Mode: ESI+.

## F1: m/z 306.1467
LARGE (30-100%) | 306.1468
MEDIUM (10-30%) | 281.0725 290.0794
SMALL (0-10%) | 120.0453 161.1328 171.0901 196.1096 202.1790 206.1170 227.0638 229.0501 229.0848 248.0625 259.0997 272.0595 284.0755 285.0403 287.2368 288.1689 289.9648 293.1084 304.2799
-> Composition C18H21NNaO2+; not identified further. This ion alone may not settle the call. Retention 348 s.

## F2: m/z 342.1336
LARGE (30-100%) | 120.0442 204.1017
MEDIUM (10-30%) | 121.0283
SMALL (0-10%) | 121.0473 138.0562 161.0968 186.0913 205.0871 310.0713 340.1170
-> Ion C19H20NO5+, likely [M+H]+ of C19H19NO5; structure open. (p = 0.86). Retention 368 s.
Annotated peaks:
- m/z 204.1017 C12H14NO2+
- m/z 186.0913 C12H12NO+
- m/z 161.0968 C11H13O+
- m/z 121.0283 C7H5O2+
- m/z 120.0442 C7H6NO+

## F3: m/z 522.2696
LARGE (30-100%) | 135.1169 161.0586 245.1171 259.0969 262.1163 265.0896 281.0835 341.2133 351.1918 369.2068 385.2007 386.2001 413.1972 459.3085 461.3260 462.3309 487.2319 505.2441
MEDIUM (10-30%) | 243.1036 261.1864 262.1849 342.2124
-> Ion formula probably C27H40NO9+. (p = 0.63). Retention 302 s.
Annotated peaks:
- m/z 505.2441 C27H37O9+
- m/z 487.2319 C27H35O8+
- m/z 413.1972 C24H29O6+
- m/z 385.2007 C23H29O5+
- m/z 369.2068 C23H29O4+
- m/z 342.2124 C14H32NO8+
- m/z 341.2133 C25H27N+•
- m/z 281.0835 C20H11NO+•
- m/z 265.0896 C20H11N+•
- m/z 259.0969 C15H15O4+
- m/z 245.1171 C15H17O3+
- m/z 243.1036 C18H13N+•
- m/z 135.1169 C10H15+

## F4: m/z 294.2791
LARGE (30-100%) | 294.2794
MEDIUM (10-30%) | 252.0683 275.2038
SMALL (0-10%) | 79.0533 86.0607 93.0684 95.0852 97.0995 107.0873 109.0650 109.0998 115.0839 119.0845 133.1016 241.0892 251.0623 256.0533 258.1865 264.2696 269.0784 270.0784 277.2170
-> Ion formula probably C19H36NO+. Retention 387 s.

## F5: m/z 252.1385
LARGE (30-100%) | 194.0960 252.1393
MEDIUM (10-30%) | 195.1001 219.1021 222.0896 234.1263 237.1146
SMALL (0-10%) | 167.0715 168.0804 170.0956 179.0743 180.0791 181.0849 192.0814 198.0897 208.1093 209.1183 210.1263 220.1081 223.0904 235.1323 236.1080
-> Composition C17H18NO+; not identified further. Retention 379 s.

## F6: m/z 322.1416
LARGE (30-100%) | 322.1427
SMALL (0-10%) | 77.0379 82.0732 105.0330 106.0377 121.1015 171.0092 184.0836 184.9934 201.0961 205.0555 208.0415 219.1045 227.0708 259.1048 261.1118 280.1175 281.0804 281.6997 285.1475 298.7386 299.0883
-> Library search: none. No confident formula. Low-mass fragments fit 121.1015 C9H13+, 77.0379 C6H5+. Retention 314 s.

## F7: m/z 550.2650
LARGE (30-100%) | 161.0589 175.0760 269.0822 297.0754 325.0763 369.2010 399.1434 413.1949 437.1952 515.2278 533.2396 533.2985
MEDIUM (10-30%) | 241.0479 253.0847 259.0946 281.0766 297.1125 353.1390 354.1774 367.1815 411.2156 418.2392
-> Ion formula probably C28H40NO10+. (p = 0.60). Retention 301 s.
Annotated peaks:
- m/z 533.2396 C28H37O10+
- m/z 515.2278 C28H35O9+
- m/z 437.1952 C26H29O6+
- m/z 418.2392 C27H32NO3+
- m/z 413.1949 C24H29O6+
- m/z 411.2156 C25H31O5+
- m/z 354.1774 C14H28NO9+
- m/z 297.1125 C18H17O4+
- m/z 297.0754 C17H13O5+
- m/z 269.0822 C16H13O4+
- m/z 253.0847 C16H13O3+
- m/z 175.0760 C11H11O2+
- m/z 161.0589 C10H9O2+

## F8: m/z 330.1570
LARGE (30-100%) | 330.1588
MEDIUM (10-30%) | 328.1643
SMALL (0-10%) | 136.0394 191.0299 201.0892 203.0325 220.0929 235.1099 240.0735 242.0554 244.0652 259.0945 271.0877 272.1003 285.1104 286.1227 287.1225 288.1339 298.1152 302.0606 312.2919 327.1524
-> Ion formula probably C19H21N3NaO+. This ion alone may not settle the call. Retention 310 s.

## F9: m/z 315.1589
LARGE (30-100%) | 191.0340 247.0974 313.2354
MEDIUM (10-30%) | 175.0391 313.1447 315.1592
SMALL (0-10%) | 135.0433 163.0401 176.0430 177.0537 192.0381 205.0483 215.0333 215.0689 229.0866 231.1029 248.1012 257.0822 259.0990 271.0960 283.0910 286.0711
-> Ion C19H23O4+, likely [M+H]+ of C19H22O4; structure open. (p = 0.83). Retention 398 s.
Annotated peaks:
- m/z 315.1592 C19H23O4+ precursor
- m/z 271.0960 C16H15O4+
- m/z 257.0822 C15H13O4+
- m/z 247.0974 C14H15O4+
- m/z 215.0333 C12H7O4+
- m/z 191.0340 C10H7O4+
- m/z 175.0391 C10H7O3+
- m/z 135.0433 C8H7O2+
Candidates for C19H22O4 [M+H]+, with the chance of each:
- CC(C)=CCOc1c2c(cc3ccc(=O)oc13)CCC(C)(C)O2 (0.15)
- CC(C)=CCCC(C)=CCc1c(O)cc2occc(=O)c2c1O (0.10)
- 8-geranylesculetin, CC(C)=CCCC(C)=CCc1c(O)c(O)cc2ccc(=O)oc12 (0.10)
- something else (0.65)

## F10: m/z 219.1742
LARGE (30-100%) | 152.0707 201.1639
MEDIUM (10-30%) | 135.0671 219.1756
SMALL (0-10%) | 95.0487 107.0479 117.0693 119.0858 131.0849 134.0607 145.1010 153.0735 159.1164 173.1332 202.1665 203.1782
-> Composition C15H23O+; not identified further. Some main peaks are unassigned, so the spectrum may be mixed. Retention 331 s.

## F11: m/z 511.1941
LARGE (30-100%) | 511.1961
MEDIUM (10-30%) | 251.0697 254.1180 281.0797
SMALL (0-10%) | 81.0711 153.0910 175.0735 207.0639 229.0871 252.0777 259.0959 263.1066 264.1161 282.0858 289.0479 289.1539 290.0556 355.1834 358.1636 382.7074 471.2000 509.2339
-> Ion formula probably C26H32NaO9+. (p = 0.81). Retention 265 s.
Annotated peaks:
- m/z 511.1961 C26H32NaO9+ precursor
- m/z 358.1636 C17H26O8+•
- m/z 290.0556 C16H11NaO4+•
- m/z 289.0479 C16H10NaO4+
- m/z 263.1066 C18H15O2+
- m/z 259.0959 C15H15O4+
- m/z 252.0777 C16H12O3+•
- m/z 251.0697 C16H11O3+
- m/z 229.0871 C14H13O3+
- m/z 175.0735 C9H12NaO2+
- m/z 153.0910 C9H13O2+

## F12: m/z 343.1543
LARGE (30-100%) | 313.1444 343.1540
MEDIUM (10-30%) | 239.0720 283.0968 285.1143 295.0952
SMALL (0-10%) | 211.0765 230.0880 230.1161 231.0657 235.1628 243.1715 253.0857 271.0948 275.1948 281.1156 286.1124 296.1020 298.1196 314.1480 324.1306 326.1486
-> Ion formula probably C20H23O5+. (p = 0.90). Retention 252 s.
Annotated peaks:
- m/z 343.1540 C20H23O5+ precursor
- m/z 313.1444 C19H21O4+
- m/z 295.0952 C18H15O4+
- m/z 283.0968 C17H15O4+
- m/z 253.0857 C16H13O3+
- m/z 231.0657 C13H11O4+
- m/z 211.0765 C14H11O2+

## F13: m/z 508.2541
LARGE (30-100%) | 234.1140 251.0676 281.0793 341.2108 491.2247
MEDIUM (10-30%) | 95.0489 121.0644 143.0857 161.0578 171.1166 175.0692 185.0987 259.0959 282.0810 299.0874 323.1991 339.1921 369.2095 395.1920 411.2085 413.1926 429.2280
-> Ion formula probably C26H38NO9+. This ion alone may not settle the call. Retention 260 s.

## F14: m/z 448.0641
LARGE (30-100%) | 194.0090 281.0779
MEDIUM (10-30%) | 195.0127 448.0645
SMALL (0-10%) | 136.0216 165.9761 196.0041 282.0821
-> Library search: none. Formula candidates: C19H18N3O6S2+ 0.14. Retention 306 s.

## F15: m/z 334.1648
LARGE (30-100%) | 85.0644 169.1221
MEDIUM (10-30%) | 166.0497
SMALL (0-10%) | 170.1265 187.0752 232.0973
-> Ion C18H24NO5+, likely [M+H]+ of C18H23NO5; structure open. Class: Benzene and substituted derivatives. (p = 0.78). Retention 386 s.
Annotated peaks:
- m/z 232.0973 C13H14NO3+
- m/z 187.0752 C12H11O2+
- m/z 169.1221 C10H17O2+
- m/z 166.0497 C8H8NO3+
- m/z 85.0644 C5H9O+

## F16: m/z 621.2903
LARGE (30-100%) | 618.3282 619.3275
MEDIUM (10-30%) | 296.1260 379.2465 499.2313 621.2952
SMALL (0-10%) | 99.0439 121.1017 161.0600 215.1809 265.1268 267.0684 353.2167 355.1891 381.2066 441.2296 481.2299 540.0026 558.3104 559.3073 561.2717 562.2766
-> Ion formula probably C32H45O12+. Some main peaks are unassigned, so the spectrum may be mixed. Retention 255 s.

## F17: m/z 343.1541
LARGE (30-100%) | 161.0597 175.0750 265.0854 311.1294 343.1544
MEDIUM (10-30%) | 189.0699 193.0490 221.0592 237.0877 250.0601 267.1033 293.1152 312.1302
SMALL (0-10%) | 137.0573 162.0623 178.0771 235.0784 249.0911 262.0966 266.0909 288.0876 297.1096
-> Composition C20H23O5+; not identified further. A better scan would help confirm this. Retention 339 s.

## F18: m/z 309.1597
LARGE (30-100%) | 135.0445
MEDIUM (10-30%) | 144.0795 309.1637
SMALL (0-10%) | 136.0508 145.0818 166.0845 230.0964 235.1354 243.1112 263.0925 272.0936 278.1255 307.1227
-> Ion C19H21N2O2+, likely [M+H]+ of C19H20N2O2; structure open. A better scan would help confirm this. (p = 0.77). Retention 297 s.
Annotated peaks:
- m/z 230.0964 C17H12N+
- m/z 135.0445 C8H7O2+

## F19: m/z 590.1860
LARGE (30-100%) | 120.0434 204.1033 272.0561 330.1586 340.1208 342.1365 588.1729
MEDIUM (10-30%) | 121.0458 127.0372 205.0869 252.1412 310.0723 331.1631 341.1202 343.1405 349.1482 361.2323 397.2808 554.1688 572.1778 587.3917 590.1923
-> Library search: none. No confident formula. Retention 311 s.

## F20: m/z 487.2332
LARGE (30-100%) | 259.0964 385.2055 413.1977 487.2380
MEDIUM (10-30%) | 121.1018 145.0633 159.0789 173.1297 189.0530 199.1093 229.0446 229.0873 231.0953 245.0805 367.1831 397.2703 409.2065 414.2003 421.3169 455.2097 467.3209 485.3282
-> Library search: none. No confident formula. Low-mass fragments fit 121.1018 C9H13+. Retention 301 s.

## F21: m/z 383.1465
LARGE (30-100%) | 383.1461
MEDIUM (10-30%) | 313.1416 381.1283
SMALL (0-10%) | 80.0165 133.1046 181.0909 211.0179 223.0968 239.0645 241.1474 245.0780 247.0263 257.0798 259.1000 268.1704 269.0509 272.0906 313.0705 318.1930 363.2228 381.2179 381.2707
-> Ion formula probably C20H24NaO6+. A better scan would help confirm this. Retention 298 s.

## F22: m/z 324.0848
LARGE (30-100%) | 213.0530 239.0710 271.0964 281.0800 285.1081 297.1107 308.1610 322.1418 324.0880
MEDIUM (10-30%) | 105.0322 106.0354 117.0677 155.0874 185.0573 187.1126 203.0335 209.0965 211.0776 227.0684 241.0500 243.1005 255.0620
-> Ion formula probably C16H15NNaO5+. This ion alone may not settle the call. Retention 316 s.

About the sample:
Source: Citrus sinensis
MS platform: maXis 4G
Preparation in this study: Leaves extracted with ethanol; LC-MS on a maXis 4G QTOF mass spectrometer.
Method: maXis 4G LC-MS
Extract: ethanol
Material: leaf
Study: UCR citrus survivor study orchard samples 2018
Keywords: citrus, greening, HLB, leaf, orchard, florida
